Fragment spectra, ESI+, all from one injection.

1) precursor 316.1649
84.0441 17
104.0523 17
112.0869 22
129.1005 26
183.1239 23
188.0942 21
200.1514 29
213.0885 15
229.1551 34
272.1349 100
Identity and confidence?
Low-mass fragments fit 84.0441 C4H6NO+. Possible markers: 84.0441 (glutamate or glutamine fragment). Retention time: 141 s.

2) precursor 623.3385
116.0714 30 C5H10NO2+
212.1027 17 C9H14N3O3+
229.1545 100 C11H21N2O3+
245.1159 15 C15H17O3+
281.1476 22 C14H21N2O4+
309.1468 14
395.1912 17 C18H27N4O6+
440.2513 14
606.3109 29 C29H44N5O9+ loss of NH3
607.3131 15
Identity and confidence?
Ion C29H47N6O9+, likely [M+H]+ of C29H46N6O9; structure open. A better scan would help confirm this. Retention time: 174 s.

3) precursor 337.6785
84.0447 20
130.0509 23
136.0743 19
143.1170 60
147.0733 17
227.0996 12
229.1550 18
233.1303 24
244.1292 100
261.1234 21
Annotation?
Low-mass fragments fit 84.0447 C4H6NO+. Possible markers: 84.0447 (glutamate or glutamine fragment). Retention time: 142 s.

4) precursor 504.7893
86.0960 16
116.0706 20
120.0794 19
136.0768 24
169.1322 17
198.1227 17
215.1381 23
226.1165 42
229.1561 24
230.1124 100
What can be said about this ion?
Low-mass fragments fit 116.0706 C5H10NO2+, 86.0960 C5H12N+. Possible markers: 86.0960 (leucine or isoleucine immonium). Retention time: 159 s.

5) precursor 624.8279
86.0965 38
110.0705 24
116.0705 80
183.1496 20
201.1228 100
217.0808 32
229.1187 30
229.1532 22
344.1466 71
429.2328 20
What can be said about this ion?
Low-mass fragments fit 116.0705 C5H10NO2+, 86.0965 C5H12N+. Possible markers: 86.0965 (leucine or isoleucine immonium). Retention time: 165 s.

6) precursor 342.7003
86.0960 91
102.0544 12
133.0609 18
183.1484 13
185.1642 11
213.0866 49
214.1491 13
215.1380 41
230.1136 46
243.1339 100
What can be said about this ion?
Low-mass fragments fit 102.0544 C4H8NO2+, 86.0960 C5H12N+. Possible markers: 86.0960 (leucine or isoleucine immonium). Retention time: 152 s.

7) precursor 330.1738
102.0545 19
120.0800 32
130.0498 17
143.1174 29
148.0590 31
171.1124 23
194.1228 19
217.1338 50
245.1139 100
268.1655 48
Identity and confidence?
Low-mass fragments fit 130.0498 C5H8NO3+, 120.0800 C8H10N+, 102.0545 C4H8NO2+. Possible markers: 120.0800 (phenylalanine immonium). Retention time: 152 s.

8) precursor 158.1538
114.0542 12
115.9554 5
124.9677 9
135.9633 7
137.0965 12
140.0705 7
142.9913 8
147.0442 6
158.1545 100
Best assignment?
Ion formula probably C9H20NO+. Retention time: 202 s.

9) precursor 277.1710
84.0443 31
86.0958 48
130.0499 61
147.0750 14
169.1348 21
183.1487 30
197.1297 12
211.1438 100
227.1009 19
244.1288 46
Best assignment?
Low-mass fragments fit 86.0958 C5H12N+, 84.0443 C4H6NO+. Possible markers: 86.0958 (leucine or isoleucine immonium), 84.0443 (glutamate or glutamine fragment). Retention time: 144 s.

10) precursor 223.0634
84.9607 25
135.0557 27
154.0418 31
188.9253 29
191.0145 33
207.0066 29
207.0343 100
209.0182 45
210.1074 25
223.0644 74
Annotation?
Likely siloxane background ion. A better scan would help confirm this. Retention time: 200 s.

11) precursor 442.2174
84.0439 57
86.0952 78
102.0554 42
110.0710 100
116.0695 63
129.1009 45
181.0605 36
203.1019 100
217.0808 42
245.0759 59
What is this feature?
Low-mass fragments fit 116.0695 C5H10NO2+, 102.0554 C4H8NO2+, 86.0952 C5H12N+, 84.0439 C4H6NO+. Possible markers: 86.0952 (leucine or isoleucine immonium), 84.0439 (glutamate or glutamine fragment). Ranked ion formulas (unconfirmed): C20H32N3O8+ (score 0.09, explains 96%). Retention time: 143 s.

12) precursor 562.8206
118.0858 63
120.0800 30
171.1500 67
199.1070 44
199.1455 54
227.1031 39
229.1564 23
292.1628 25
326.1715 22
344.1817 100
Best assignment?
Low-mass fragments fit 120.0800 C8H10N+, 118.0858 C5H12NO2+. Possible markers: 120.0800 (phenylalanine immonium). Retention time: 169 s.

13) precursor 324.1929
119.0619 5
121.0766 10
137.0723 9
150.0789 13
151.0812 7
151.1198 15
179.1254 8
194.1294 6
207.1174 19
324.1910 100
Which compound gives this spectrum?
The ion is C16H26N3O4+. A better scan would help confirm this. Retention time: 178 s.

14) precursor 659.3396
120.0793 16 C8H10N+
141.1022 21 C7H13N2O+
169.0959 27 C8H13N2O2+
199.1076 26 C9H15N2O3+
227.1030 20
229.1172 15
245.1127 26
344.1797 51 C15H26N3O6+
657.3171 23
659.3394 100 C32H47N6O9+ precursor
What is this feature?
Ion formula probably C32H47N6O9+. Retention time: 158 s.
Structure candidates for C32H46N6O9 [M+H]+, most likely first: CC(NC(=O)C1CCCN1)C(=O)NC(Cc1ccccc1)C(=O)N1CCCC1C(=O)NC(CCCCNC(=O)CCC(=O)O)C(=O)O (in silico): 0.11 | CC(NC(=O)C(N)C(C)C)C(=O)N1CCCC1C(=O)NC(Cc1ccccc1)C(=O)N1CCCC1C(=O)NC(CCC(=O)O)C(=O)O: 0.07 | other: 0.82

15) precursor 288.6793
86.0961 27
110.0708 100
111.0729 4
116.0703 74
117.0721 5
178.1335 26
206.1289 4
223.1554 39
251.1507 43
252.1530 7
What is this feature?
Low-mass fragments fit 86.0961 C5H12N+. Possible markers: 86.0961 (leucine or isoleucine immonium). Retention time: 151 s.

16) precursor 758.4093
199.1059 29
217.1329 35 C13H17N2O+
227.1012 39 C10H15N2O4+
229.1172 31
229.1541 30 C11H21N2O3+
344.1809 98
588.3001 100
589.3054 23
756.4005 31
758.4080 81 C37H56N7O10+ precursor
What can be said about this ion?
Ion C37H56N7O10+, likely [M+H]+ of C37H55N7O10; structure open. Retention time: 162 s.

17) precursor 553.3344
200.1389 10 C9H18N3O2+
228.1336 7 C10H18N3O3+
229.1544 15 C11H21N2O3+
325.1858 5 C15H25N4O4+
326.2074 100 C16H28N3O4+
327.2105 17
Annotation?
[M+H]+ of C26H44N6O7; a weak lead is CCC(C)C(NC(=O)C(N)CC(N)=O)C(=O)N1CCCC1C(=O)N1CCCC1C(=O)NC(CC(C)C)C(=O)O or something close to it. Class: Polypeptides. Retention time: 156 s.
Structure candidates for C26H44N6O7 [M+H]+, most likely first: CCC(C)C(NC(=O)C(N)CC(N)=O)C(=O)N1CCCC1C(=O)N1CCCC1C(=O)NC(CC(C)C)C(=O)O: 0.30 | CCC(C)C(NC(=O)C1CCCN1C(=O)C1CCCN1C(=O)C(NC(=O)C(N)CC(N)=O)C(C)CC)C(=O)O (in silico): 0.10 | other: 0.60

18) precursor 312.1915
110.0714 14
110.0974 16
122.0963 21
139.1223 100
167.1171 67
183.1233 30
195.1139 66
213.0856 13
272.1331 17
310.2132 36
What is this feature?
Low-mass fragments fit 139.1223 C8H15N2+, 122.0963 C8H12N+, 110.0974 C7H12N+. Retention time: 140 s.

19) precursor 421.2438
116.0710 7 C5H10NO2+
151.1234 36 C9H15N2+
152.1267 5
179.1150 7
207.1124 100 C11H15N2O2+
208.1124 10 C15H14N+
215.1394 49 C10H19N2O3+
216.1425 12
What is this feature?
Ion C21H33N4O5+, likely [M+H]+ of C21H32N4O5; structure open. Class: Carboxylic acids and derivatives. Retention time: 175 s.

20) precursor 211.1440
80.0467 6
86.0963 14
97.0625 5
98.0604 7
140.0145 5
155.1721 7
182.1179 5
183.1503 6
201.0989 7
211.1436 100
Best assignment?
[M+H]+ of C11H18N2O2; a weak lead is Cyclo(proline-leucine), CC(C)CC1NC(=O)C2CCCN2C1=O or something close to it. Retention time: 187 s.

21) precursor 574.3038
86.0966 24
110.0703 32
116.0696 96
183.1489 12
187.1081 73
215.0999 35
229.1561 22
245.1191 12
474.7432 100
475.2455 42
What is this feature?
Low-mass fragments fit 116.0696 C5H10NO2+, 86.0966 C5H12N+. Possible markers: 86.0966 (leucine or isoleucine immonium). Retention time: 167 s.

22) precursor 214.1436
84.0787 5
86.0941 6
126.1286 16
140.1441 5 C9H18N+ loss of C2H2O3
150.1274 3 C10H16N+ loss of CH2O2 + H2O
168.1384 47 C10H18NO+ loss of CH2O2
172.1330 14 C9H18NO2+ loss of C2H2O
173.1320 3
177.0858 3
214.1429 100 C11H20NO3+ precursor
What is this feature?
Ion C11H20NO3+, likely [M+H]+ of C11H19NO3; structure open. Class: Carboxylic acids and derivatives. A better scan would help confirm this. Retention time: 179 s.

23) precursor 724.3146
120.0805 20 C8H10N+
185.0917 17 C8H13N2O3+
207.1129 15 C11H15N2O2+
217.0809 27
437.2029 100
438.2055 20
508.2408 17
601.2609 16
619.2723 26 C28H39N6O10+ loss of C3H7NO3
724.3148 98 C31H46N7O13+ precursor
Best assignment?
Ion C31H46N7O13+, likely [M+H]+ of C31H45N7O13; structure open. Class: Polypeptides. Retention time: 141 s.
Structure candidates for C31H45N7O13 [M+H]+, most likely first: CC(NC(=O)C(CCC(=O)O)NC(=O)C(N)CO)C(=O)N1CCCC1C(=O)NC(CO)C(=O)NC(Cc1ccccc1)C(=O)NC(CO)C(=O)O (in silico): 0.16 | CC(NC(=O)C(CO)NC(=O)C(N)CCC(=O)O)C(=O)N1CCCC1C(=O)NC(CO)C(=O)NC(Cc1ccccc1)C(=O)NC(CO)C(=O)O (in silico): 0.04 | other: 0.80

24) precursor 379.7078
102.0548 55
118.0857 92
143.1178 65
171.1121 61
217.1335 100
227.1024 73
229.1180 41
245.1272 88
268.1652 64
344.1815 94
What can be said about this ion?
Low-mass fragments fit 118.0857 C5H12NO2+, 102.0548 C4H8NO2+. Retention time: 160 s.

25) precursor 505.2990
86.0957 11 C5H12N+
136.0750 19 C8H10NO+
197.1276 9 C10H17N2O2+
198.1246 8
213.0858 13 C9H13N2O4+
226.1189 20 C10H16N3O3+
229.1543 68 C11H21N2O3+
230.1128 100 C9H16N3O4+
230.1568 10
231.1165 10
Best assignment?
Ion C26H41N4O6+, likely [M+H]+ of C26H40N4O6; structure open. Retention time: 157 s.

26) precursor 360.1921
86.0954 19 C5H12N+
104.0525 22
116.0702 27 C5H10NO2+
120.0795 29 C8H10N+
201.1055 19
217.1329 86 C13H17N2O+ loss of C6H9NO3
229.1543 100 C11H21N2O3+ loss of C8H5NO
245.1282 69 C14H17N2O2+ loss of C5H9NO2
263.1378 39 C14H19N2O3+ loss of C5H7NO
360.1920 50 C19H26N3O4+ precursor
Identity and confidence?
[M+H]+ of C19H25N3O4; probably Pro-Phe-Pro, O=C(NC(Cc1ccccc1)C(=O)N1CCCC1C(=O)O)C1CCCN1 or a near isomer. Class: Polypeptides. Retention time: 144 s.
Structure candidates for C19H25N3O4 [M+H]+, most likely first: Pro-Phe-Pro, O=C(NC(Cc1ccccc1)C(=O)N1CCCC1C(=O)O)C1CCCN1: 0.72 | Phe-Pro-Pro, NC(Cc1ccccc1)C(=O)N1CCCC1C(=O)N1CCCC1C(=O)O: 0.08 | other: 0.20

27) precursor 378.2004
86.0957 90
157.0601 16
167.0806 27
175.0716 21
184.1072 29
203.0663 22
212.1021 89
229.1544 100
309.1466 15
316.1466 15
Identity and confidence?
Reads as magnesium adduct ion (MgC18H30N2O5+). Retention time: 153 s.

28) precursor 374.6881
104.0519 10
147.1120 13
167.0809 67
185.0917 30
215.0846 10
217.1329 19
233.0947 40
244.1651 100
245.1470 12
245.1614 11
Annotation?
Low-mass fragments fit 147.1120 C6H15N2O2+. Retention time: 145 s.

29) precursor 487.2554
84.0807 12 C5H10N+
86.0963 100 C5H12N+
102.0556 15 C4H8NO2+
110.0702 15 C5H8N3+
116.0708 91 C5H10NO2+
120.0782 22
134.0724 12 C9H10O+•
183.1114 13 C9H15N2O2+
229.1550 73 C11H21N2O3+
259.1040 21 C9H15N4O5+
What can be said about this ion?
Ion C25H35N4O6+, likely [M+H]+ of C25H34N4O6; structure open. Class: Polypeptides. A better scan would help confirm this. Retention time: 171 s.
Structure candidates for C25H34N4O6 [M+H]+, most likely first: CC(C)CC(NC(=O)C(Cc1ccccc1)NC(=O)C1CCC(=O)N1)C(=O)N1CCCC1C(=O)O (in silico): 0.08 | CCC(C)C(NC(=O)C(Cc1ccccc1)NC(=O)C1CCC(=O)N1)C(=O)N1CCCC1C(=O)O (in silico): 0.05 | other: 0.87

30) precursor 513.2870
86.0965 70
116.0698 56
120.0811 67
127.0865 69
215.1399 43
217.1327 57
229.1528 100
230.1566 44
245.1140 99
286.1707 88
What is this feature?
Low-mass fragments fit 120.0811 C8H10N+, 116.0698 C5H10NO2+, 86.0965 C5H12N+. Possible markers: 120.0811 (phenylalanine immonium), 86.0965 (leucine or isoleucine immonium). Retention time: 166 s.

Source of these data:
Species named by the depositors: Homo sapiens
Mass spectrometer: maXis
Preparation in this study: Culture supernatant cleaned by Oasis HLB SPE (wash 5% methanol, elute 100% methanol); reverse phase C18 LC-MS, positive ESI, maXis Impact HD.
Medium: tryptic soy broth
Strain: Escherichia coli MS 57-2
Method: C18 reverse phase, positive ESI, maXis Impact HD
Extract: SPE, 100% methanol elution
Setting: aerobic
Material: culture supernatant
Title: HMP cultures full set
Keywords: bacteria, cultures, gut
